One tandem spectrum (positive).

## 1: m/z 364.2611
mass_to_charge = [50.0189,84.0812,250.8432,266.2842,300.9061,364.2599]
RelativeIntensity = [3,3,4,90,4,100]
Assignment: Precursor loses H3PO4 to 266.2842. Ion formula probably C18H39NO4P+.

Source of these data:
Species: Homo sapiens
Instrument: Thermo Q Exactive Orbitrap
Study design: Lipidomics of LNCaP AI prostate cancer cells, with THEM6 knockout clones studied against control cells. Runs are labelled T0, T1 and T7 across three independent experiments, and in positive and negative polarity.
Strain: LNCaP AI
Method: positive polarity, reversed-phase C18
Extract: butanol-methanol (1:1)
Material: LNCaP AI cells
Sample: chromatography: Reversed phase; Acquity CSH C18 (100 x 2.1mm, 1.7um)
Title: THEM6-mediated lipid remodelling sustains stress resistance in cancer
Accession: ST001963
